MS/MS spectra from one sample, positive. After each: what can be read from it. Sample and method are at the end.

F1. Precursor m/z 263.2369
VS > 50 %: m/z 81.0704 [C6H9+]	95.0860 [C7H11+]	137.1326 [C10H17+]
S 20–50 %: m/z 109.1016 [C8H13+]	121.1015 [C9H13+]	123.1169 [C9H15+]
M 5–20 %: m/z 57.0705 [C4H9+]	67.0549 [C5H7+]	69.0704 [C5H9+]	79.0547 [C6H7+]	85.0653 [C5H9O+]	93.0702 [C7H9+]	107.0859 [C8H11+]	119.0857 [C9H11+]	135.1172 [C10H15+]	147.1167 [C11H15+]	149.1325 [C11H17+]	163.1476 [C12H19+]	219.9937	220.0149	245.1540	263.2363 [precursor]
W ≤ 5 %: m/z 55.0550 [C4H7+]	71.0500 [C4H7O+]	91.0544	105.0702 [C8H9+]	113.0962	133.1015 [C10H13+]	137.0973	145.1014	161.1322	175.1472
Assignment: Ion C18H31O+, likely [M+H]+ of C18H30O; structure open. Likely class: Prenol lipids. Confidence 0.88. Retention 8.0 min.
Chance of each structure for C18H30O [M+H]+: 2,2,8,12-tetramethyl-5-methylidenetrideca-7,11-dienal, C=C(CC=C(C)CCC=C(C)C)CCC(C)(C)C=O, p=0.09; 6-methyl-8-(2,6,6-trimethylcyclohexen-1-yl)oct-5-en-2-one, CC(=O)CCC=C(C)CCC1=C(C)CCCC1(C)C, p=0.08; 3,7,11-trimethyl-4-prop-1-en-2-yldodeca-1,6,10-trien-3-ol, C=CC(C)(O)C(CC=C(C)CCC=C(C)C)C(=C)C, p=0.04; 6,10-dimethyl-4-(2-methylprop-1-enyl)dodeca-6,10-dien-2-one, CC=C(C)CCC=C(C)CC(C=C(C)C)CC(C)=O, p=0.04; other, p=0.75

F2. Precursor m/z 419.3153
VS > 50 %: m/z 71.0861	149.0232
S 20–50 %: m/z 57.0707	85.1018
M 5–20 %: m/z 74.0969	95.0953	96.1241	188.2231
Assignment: Fragments with one fitting formula: 85.1018 C6H13+, 74.0969 C4H12N+, 71.0861 C5H11+. Retention 8.1 min.

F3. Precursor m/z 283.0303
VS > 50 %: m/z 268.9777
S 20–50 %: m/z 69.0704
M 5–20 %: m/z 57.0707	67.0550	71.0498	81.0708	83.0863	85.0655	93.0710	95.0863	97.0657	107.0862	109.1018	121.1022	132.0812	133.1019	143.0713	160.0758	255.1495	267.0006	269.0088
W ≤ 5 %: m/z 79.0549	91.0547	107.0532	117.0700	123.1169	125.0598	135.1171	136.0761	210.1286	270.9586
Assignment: Fragments with one fitting formula: 71.0498 C4H7O+, 69.0704 C5H9+. Retention 8.1 min.

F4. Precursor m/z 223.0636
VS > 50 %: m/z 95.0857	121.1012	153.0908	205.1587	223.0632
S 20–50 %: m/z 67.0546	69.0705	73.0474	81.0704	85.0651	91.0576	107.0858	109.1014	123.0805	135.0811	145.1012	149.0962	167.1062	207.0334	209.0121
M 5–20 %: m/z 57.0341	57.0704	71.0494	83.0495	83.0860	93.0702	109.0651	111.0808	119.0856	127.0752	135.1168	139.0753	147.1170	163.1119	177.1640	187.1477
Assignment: Fragments with one fitting formula: 135.0811 C9H11O+, 119.0856 C9H11+, 111.0808 C7H11O+, 109.0651 C7H9O+, 107.0858 C8H11+, 95.0857 C7H11+, 93.0702 C7H9+, 85.0651 C5H9O+, 83.0860 C6H11+, 83.0495 C5H7O+, 81.0704 C6H9+, 71.0494 C4H7O+, 69.0705 C5H9+, 67.0546 C5H7+, 57.0704 C4H9+. Retention 8.2 min.

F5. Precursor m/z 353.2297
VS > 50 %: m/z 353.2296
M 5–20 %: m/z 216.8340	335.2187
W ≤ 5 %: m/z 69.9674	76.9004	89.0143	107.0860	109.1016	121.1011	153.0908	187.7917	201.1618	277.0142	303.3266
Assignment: Fragments with one fitting formula: 121.1011 C9H13+, 109.1016 C8H13+, 107.0860 C8H11+. Retention 8.2 min.

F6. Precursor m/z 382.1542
VS > 50 %: m/z 182.0496	250.1120
S 20–50 %: m/z 194.0495
M 5–20 %: m/z 74.0970 [C4H12N+]	382.1544 [precursor]
W ≤ 5 %: m/z 69.0705
Assignment: Likely CSc1nc(NCC=C(C)C)c2ncn(C3OC(CO)C(O)C3O)c2n1 (C16H23N5O4S, [M+H]+). Likely class: Purine nucleosides. Confidence 0.77. Retention 8.3 min.
Chance of each structure for C16H23N5O4S [M+H]+: CSc1nc(NCC=C(C)C)c2ncn(C3OC(CO)C(O)C3O)c2n1, p=0.77; other, p=0.23

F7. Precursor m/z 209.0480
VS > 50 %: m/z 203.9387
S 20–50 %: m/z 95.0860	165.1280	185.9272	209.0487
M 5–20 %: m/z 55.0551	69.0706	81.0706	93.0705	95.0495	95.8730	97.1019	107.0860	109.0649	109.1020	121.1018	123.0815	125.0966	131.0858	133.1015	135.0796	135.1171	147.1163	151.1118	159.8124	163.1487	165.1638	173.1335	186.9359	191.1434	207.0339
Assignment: Likely inorganic or metal-containing ion. A better scan would help confirm this. Confidence 0.78. Retention 8.4 min.

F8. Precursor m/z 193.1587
VS > 50 %: m/z 137.0962 [C9H13O+ (loss of C4H8)]	193.1588 [precursor]
S 20–50 %: m/z 109.1014 [C8H13+ (loss of C5H8O)]	175.1478 [C13H19+ (loss of H2O)]
M 5–20 %: m/z 67.0549 [C5H7+]	69.0705 [C5H9+]	81.0702 [C6H9+]	91.0548 [C7H7+]	93.0705 [C7H9+]	95.0858 [C7H11+ (loss of C6H10O)]	105.0704 [C8H9+ (loss of C5H12O)]	107.0857 [C8H11+ (loss of C5H10O)]	109.0649 [C7H9O+ (loss of C6H12)]	119.0855 [C9H11+ (loss of C4H10O)]	121.1011 [C9H13+ (loss of C4H8O)]	123.0803 [C8H11O+ (loss of C5H10)]	133.1008 [C10H13+ (loss of C3H8O)]	135.1167 [C10H15+ (loss of C3H6O)]	147.1166 [C11H15+ (loss of C2H6O)]	151.1116 [C10H15O+ (loss of C3H6)]
W ≤ 5 %: m/z 55.0550 [C4H7+]	63.0284	123.1172 [C9H15+ (loss of C4H6O)]	137.0604
Assignment: Ion C13H21O+, likely [M+H]+ of C13H20O; structure open. Confidence 0.77. Retention 8.4 min.
Chance of each structure for C13H20O [M+H]+: beta-ionone, CC(=O)C=CC1=C(C)CCCC1(C)C, p=0.41; other, p=0.59

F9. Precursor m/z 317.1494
VS > 50 %: m/z 229.1335 [C14H17N2O+ (loss of C3H4O3)]
S 20–50 %: m/z 257.1283 [C15H17N2O2+ (loss of C2H4O2)]	271.1439 [C16H19N2O2+ (loss of CH2O2)]	289.1544
M 5–20 %: m/z 152.0706 [C8H10NO2+]	255.1490 [C16H19N2O+ (loss of CH2O3)]	299.1388
W ≤ 5 %: m/z 134.0601 [C8H8NO+]	174.0914	201.1385	243.1493 [C15H19N2O+ (loss of C2H2O3)]	261.1597
Assignment: Ion C17H21N2O4+, likely [M+H]+ of C17H20N2O4; structure open. Likely class: Tetrapyrroles and derivatives. Confidence 0.86. Retention 8.4 min.
Chance of each structure for C17H20N2O4 [M+H]+: CCC1=C(C)C(=O)NC1=Cc1[nH]c(C=O)c(CCC(=O)O)c1C (in silico), p=0.11; CCC1=C(C)C(=Cc2[nH]c(C=O)c(CCC(=O)O)c2C)NC1=O (in silico), p=0.05; other, p=0.84

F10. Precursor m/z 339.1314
VS > 50 %: m/z 321.1213 [C17H18N2NaO3+ (loss of H2O)]	339.1310 [precursor]
S 20–50 %: m/z 81.0704 [C6H9+]	311.1349
M 5–20 %: m/z 93.0709 [C7H9+]	95.0860 [C7H11+]	109.1014 [C8H13+]	119.0864 [C9H11+]	121.1013 [C9H13+]	135.1179 [C10H15+]	293.1260 [C16H18N2NaO2+ (loss of CH2O2)]
Assignment: Ion C17H20N2NaO4+, likely [M+Na]+ of C17H20N2O4; structure open. Likely class: Tetrapyrroles and derivatives. This ion alone may not settle the call. Confidence 0.80. Retention 8.4 min.

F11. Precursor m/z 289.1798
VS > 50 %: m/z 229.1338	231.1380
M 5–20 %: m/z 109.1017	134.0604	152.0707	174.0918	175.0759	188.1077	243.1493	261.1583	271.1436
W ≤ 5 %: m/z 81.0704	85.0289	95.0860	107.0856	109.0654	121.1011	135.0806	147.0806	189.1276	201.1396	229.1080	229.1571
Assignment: Composition C18H25O3+; not identified further. A better scan would help confirm this. Retention 8.5 min.

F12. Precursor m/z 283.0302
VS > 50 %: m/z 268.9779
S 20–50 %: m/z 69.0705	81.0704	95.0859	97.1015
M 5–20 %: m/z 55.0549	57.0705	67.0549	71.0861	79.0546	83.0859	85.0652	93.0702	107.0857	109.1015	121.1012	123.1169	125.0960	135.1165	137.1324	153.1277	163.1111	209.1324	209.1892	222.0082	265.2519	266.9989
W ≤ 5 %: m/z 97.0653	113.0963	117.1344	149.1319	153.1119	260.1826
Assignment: Likely inorganic or metal-containing ion. A better scan would help confirm this. Confidence 0.78. Retention 8.6 min.

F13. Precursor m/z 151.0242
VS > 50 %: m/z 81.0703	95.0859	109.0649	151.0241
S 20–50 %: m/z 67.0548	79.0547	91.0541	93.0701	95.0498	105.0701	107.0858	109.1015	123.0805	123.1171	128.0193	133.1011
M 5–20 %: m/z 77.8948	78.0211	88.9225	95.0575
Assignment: Not annotated. Retention 8.7 min.

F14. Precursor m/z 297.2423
VS > 50 %: m/z 67.0549 [C5H7+]	69.0705 [C5H9+]	81.0704 [C6H9+]	95.0860 [C7H11+]
S 20–50 %: m/z 79.0548 [C6H7+]	93.0704 [C7H9+]	97.1015 [C7H13+]	107.0859 [C8H11+]	109.1015 [C8H13+]	121.1014 [C9H13+]	123.1171 [C9H15+]	135.1169 [C10H15+]	139.1118 [C9H15O+]	261.2215 [C18H29O+ (loss of 2 H2O)]	279.2320 [C18H31O2+ (loss of H2O)]
M 5–20 %: m/z 55.0549 [C4H7+]	57.0706 [C4H9+]	71.0498 [C4H7O+]	83.0499 [C5H7O+]	83.0860 [C6H11+]	85.0654 [C5H9O+]	97.0652 [C6H9O+]	105.0700 [C8H9+]	111.1174 [C8H15+]	119.0860 [C9H11+]	125.0960 [C8H13O+]	131.0861 [C10H11+]	133.1013 [C10H13+]	137.1327 [C10H17+]	147.1168 [C11H15+]	149.1326 [C11H17+]	159.1165 [C12H15+]	161.1323 [C12H17+]	173.1322	243.2104 [C18H27+ (loss of 3 H2O)]	283.0316
Assignment: A weak lead: FA 18:1;O2, C18H34O4, [M+H-H2O]+. Confidence 0.55. Retention 8.8 min.

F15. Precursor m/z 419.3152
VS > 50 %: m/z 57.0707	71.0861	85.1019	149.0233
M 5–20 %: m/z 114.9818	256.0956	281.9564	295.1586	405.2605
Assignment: Fragments with one fitting formula: 149.0233 C8H5O3+, 85.1019 C6H13+, 71.0861 C5H11+. Commonly read as 149.0233 (phthalate), though other structures fit. Retention 8.8 min.

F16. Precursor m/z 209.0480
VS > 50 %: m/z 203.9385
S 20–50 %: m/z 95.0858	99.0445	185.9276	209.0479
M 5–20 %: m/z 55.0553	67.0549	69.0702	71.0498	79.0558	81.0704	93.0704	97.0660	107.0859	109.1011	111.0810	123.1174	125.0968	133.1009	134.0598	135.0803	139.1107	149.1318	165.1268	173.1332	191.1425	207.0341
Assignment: Likely inorganic or metal-containing ion. A better scan would help confirm this. Confidence 0.78. Retention 8.9 min.

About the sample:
Source: Fischerella muscicola PCC 7414
MS platform: Q Exactive HF
Sample: material: culture supernatant; setting: shaking flask culture; extract: solid phase extraction
Data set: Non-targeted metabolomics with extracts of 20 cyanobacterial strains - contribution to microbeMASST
